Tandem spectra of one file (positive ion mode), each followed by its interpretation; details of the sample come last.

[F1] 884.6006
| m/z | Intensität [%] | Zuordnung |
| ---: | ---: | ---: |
| 184.0492 | 33 |  |
| 258.0869 | 44 |  |
| 269.3190 | 3 |  |
| 283.1019 | 8 |  |
| 323.0748 | 3 |  |
| 445.6629 | 4 |  |
| 448.5028 | 3 |  |
| 461.3658 | 5 |  |
| 599.6169 | 3 |  |
| 600.6361 | 7 |  |
| 613.4427 | 4 |  |
| 624.7659 | 3 |  |
| 627.5628 | 100 |  |
| 628.4128 | 5 |  |
| 718.5640 | 4 | C43H76NO7+ |
| 783.7295 | 60 |  |
| 792.6123 | 3 |  |
| 797.8560 | 3 |  |
| 825.8448 | 5 |  |
| 857.3926 | 4 |  |
| 866.7202 | 21 |  |
| 867.5659 | 6 |  |
Assignment: Tentative composition C48H87NO11P+. A better scan would help confirm this. Estimated probability 0.72. Retention 3112 s.

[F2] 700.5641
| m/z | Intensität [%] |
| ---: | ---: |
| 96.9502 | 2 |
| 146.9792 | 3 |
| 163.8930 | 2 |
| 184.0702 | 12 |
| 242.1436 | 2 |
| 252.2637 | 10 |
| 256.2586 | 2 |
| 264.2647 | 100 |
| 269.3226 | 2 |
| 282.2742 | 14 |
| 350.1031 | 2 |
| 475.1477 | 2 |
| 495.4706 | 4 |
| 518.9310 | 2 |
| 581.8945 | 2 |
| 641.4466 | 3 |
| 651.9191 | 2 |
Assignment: Ranked ion formulas (unconfirmed): C38H80NNaO6P+ 0.14. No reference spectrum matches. Retention 3154 s.

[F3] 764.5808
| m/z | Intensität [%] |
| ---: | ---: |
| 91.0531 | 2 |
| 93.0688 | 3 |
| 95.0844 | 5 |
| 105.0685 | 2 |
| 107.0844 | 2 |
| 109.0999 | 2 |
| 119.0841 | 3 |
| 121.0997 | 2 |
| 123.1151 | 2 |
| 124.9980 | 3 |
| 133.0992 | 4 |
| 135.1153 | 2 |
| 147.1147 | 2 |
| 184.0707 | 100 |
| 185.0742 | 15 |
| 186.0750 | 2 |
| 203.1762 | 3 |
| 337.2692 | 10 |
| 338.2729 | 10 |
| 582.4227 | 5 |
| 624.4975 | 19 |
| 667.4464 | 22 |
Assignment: Tentative composition C41H83NO9P+. A better scan would help confirm this. Retention 3103 s.

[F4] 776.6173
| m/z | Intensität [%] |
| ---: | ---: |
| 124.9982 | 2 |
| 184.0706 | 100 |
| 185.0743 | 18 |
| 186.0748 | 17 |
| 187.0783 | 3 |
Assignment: Tentative composition C43H87NO8P+. A better scan would help confirm this. Retention 3299 s.

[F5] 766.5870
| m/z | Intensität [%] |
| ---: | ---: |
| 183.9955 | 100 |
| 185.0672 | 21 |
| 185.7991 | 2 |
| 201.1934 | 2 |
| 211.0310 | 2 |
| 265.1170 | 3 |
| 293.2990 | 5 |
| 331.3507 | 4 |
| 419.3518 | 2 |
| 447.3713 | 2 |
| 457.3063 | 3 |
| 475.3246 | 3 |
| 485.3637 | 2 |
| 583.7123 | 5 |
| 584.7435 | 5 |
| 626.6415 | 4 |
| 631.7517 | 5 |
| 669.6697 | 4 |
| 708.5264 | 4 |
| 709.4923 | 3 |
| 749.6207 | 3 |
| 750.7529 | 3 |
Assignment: A weak lead: PS O-35:0, C41H82NO9P, [M+H]+. What was isolated is the M+2 isotope of that ion. Estimated probability 0.51. Retention 3156 s.

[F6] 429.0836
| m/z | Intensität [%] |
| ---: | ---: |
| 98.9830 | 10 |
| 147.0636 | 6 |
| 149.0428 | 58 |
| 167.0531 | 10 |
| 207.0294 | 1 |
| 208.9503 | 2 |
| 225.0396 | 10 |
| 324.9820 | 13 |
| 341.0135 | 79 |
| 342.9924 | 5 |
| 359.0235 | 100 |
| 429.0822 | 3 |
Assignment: Reads as magnesium adduct ion (MgC18H19N3O6S+). Estimated probability 0.51. Retention 3043 s.

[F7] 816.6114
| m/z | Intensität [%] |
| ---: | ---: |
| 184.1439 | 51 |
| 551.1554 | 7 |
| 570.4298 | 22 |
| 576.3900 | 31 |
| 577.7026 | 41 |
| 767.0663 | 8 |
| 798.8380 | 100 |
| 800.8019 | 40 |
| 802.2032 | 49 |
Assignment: Tentative composition C45H87NO9P+. A better scan would help confirm this. Much of the strong signal is not assigned to this ion. Retention 3175 s.

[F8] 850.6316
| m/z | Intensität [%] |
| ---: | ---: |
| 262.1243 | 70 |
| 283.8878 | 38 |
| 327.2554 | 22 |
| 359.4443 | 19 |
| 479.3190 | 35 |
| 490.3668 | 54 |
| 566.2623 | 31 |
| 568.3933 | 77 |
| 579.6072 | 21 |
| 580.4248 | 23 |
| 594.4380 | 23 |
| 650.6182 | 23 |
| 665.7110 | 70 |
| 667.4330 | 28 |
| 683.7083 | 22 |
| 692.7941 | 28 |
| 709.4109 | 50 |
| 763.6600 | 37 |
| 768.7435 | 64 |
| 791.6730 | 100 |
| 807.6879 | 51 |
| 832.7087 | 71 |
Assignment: Tentative composition C49H89NO8P+. A better scan would help confirm this. Much of the strong signal is not assigned to this ion. Retention 3298 s.

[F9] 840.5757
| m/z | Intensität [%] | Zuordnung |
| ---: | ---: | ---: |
| 184.1485 | 26 |  |
| 186.1620 | 6 |  |
| 203.9035 | 9 |  |
| 258.0923 | 100 | C18H12NO+ |
| 324.3909 | 11 |  |
| 349.2723 | 8 | C22H37O3+ |
| 453.4814 | 11 |  |
| 502.4014 | 19 | C28H57NO4P+ |
| 542.0436 | 8 |  |
| 546.5270 | 12 | C36H68NO2+ |
| 574.4478 | 9 | C35H60NO5+ |
| 576.4922 | 7 |  |
| 577.6722 | 7 |  |
| 583.5337 | 15 |  |
| 655.7662 | 11 |  |
| 739.6864 | 66 |  |
| 752.9921 | 8 |  |
| 781.8890 | 9 |  |
| 805.8833 | 8 |  |
| 822.7504 | 21 |  |
Assignment: Tentative composition C46H83NO10P+. A better scan would help confirm this. Estimated probability 0.73. Retention 3002 s.

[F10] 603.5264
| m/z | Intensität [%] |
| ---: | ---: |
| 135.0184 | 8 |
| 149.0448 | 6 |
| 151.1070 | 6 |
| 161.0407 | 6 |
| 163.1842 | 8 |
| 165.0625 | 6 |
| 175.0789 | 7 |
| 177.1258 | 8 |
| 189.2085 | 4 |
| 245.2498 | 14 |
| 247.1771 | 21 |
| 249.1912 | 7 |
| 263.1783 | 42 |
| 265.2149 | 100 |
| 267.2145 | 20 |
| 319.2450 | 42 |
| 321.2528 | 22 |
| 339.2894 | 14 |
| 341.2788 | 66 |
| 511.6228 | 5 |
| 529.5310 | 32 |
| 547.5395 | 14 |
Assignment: Tentative composition C39H69O4+. What was isolated is the M+2 isotope of that ion. Retention 3147 s.

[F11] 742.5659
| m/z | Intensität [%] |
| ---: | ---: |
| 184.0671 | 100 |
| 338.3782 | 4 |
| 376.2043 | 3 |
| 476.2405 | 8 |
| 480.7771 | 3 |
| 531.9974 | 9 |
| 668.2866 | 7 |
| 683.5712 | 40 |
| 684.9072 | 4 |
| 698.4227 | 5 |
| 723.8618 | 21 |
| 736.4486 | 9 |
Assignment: Tentative composition C40H80NNaO7P+. What was isolated is the M+2 isotope of that ion. Retention 3204 s.

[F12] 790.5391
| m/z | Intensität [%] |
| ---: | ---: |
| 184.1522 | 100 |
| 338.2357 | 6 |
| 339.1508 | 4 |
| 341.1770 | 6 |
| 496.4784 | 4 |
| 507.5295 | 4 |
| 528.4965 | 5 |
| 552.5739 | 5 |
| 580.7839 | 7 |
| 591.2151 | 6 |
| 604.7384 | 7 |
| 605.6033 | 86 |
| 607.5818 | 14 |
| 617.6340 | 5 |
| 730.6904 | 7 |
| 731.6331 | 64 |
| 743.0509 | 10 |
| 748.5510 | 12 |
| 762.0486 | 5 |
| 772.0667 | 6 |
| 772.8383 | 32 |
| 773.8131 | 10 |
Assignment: Tentative composition C45H77NO8P+. A better scan would help confirm this. Much of the strong signal is not assigned to this ion. Retention 3085 s.

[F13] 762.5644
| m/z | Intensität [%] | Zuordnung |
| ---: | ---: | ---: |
| 184.0204 | 41 |  |
| 185.0282 | 5 |  |
| 186.1472 | 2 |  |
| 339.3564 | 1 |  |
| 496.3135 | 1 |  |
| 575.7031 | 4 |  |
| 576.5498 | 9 | C34H75NO3P+ |
| 577.5503 | 67 |  |
| 621.5606 | 50 |  |
| 664.5616 | 6 | C37H79NO6P+ |
| 701.5157 | 2 |  |
| 702.4869 | 1 |  |
| 704.0490 | 8 |  |
| 704.6639 | 100 |  |
| 706.5780 | 1 |  |
| 726.4918 | 1 |  |
| 744.5505 | 29 | C41H79NO8P+ |
| 745.5846 | 4 |  |
Assignment: Tentative composition C41H81NO9P+. A better scan would help confirm this. Estimated probability 0.68. Retention 2905 s.

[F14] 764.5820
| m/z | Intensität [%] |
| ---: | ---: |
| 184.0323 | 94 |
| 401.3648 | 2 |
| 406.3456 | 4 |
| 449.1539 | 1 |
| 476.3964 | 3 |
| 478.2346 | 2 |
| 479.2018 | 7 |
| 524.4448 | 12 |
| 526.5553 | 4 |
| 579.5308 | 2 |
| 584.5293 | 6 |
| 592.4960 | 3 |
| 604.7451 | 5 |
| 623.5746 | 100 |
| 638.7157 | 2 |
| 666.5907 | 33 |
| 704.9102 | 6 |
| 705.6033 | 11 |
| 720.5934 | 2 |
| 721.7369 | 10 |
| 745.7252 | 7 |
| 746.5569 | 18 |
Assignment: Tentative composition C41H83NO9P+. A better scan would help confirm this. Retention 3159 s.

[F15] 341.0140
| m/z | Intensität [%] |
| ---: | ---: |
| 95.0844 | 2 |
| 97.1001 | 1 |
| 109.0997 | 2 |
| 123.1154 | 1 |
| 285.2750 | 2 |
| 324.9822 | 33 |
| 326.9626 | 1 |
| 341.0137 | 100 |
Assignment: Ranked ion formulas (unconfirmed): C13H9O11+ 0.37. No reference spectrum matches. Retention 3043 s.

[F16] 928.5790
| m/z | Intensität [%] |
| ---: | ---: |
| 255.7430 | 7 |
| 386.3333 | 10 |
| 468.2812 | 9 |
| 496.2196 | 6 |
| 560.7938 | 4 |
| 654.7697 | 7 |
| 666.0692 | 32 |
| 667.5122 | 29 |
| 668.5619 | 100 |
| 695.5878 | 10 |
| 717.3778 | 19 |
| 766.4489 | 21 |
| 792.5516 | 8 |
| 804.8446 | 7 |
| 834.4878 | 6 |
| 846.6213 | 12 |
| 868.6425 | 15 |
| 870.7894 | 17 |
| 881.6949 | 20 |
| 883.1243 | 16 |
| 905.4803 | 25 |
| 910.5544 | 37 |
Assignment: C52H82NO13+; most likely C52H81NO13 as [M+H]+. No structure assigned. Retention 2976 s.

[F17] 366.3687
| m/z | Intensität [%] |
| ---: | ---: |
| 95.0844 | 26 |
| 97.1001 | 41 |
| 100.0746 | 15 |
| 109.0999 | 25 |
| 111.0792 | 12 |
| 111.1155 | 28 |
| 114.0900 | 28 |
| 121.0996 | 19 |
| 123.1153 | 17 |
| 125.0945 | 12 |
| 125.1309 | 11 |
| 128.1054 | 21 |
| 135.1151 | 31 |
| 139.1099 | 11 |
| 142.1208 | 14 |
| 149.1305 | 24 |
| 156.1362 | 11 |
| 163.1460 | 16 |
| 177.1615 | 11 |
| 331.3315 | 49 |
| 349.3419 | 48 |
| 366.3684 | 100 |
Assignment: Mass differences fit NH3 to 349.3419, H2O + NH3 to 331.3315. No confident formula. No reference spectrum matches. Retention 2841 s.

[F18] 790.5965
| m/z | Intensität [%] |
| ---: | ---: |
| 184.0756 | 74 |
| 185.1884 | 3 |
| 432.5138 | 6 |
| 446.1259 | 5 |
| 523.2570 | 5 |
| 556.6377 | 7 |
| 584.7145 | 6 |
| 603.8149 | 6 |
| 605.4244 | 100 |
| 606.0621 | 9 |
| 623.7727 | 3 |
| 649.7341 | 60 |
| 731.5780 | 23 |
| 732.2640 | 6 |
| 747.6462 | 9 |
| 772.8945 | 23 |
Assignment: Tentative composition C43H85NO9P+. Much of the strong signal is not assigned to this ion. Retention 3145 s.

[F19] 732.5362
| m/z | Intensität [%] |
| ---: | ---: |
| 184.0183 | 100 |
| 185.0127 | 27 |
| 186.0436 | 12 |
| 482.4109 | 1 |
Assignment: Tentative composition C40H77NO8P+. What was isolated is the M+2 isotope of that ion. Retention 2983 s.

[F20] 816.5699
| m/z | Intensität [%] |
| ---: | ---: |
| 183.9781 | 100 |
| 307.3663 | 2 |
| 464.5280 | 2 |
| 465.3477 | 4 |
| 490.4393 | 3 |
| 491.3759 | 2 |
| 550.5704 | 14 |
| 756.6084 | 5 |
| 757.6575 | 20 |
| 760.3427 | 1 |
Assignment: Tentative composition C44H83NO10P+. A better scan would help confirm this. Retention 3297 s.

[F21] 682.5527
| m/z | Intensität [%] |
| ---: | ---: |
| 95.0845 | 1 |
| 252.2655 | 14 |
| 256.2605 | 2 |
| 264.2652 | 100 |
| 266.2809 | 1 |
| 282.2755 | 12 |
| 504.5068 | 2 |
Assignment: Likely inorganic or metal-containing ion. A better scan would help confirm this. Estimated probability 0.78. Retention 3151 s.

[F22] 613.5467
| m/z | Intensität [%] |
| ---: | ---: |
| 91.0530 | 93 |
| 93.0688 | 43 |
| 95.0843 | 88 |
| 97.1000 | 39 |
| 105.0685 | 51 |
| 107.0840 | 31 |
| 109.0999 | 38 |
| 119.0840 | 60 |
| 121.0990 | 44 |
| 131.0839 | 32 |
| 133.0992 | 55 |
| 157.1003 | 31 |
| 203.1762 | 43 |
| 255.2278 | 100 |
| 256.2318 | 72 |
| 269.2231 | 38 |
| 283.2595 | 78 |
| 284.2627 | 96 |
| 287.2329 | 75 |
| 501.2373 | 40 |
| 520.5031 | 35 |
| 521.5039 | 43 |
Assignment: Small ions: 157.1003 C12H13+. No confident formula. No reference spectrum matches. Retention 3150 s.

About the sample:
Source: Homo sapiens
Mass spectrometer: LTQ Orbitrap Velos
Study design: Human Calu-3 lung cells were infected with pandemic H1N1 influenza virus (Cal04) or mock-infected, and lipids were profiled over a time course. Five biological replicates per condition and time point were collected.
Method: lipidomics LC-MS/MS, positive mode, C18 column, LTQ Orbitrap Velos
Time: 48 h
Strain: Calu-3
Extract: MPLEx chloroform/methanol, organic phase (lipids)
Treatment: mock infection
Material: cultured lung cells, lipid extract
Study: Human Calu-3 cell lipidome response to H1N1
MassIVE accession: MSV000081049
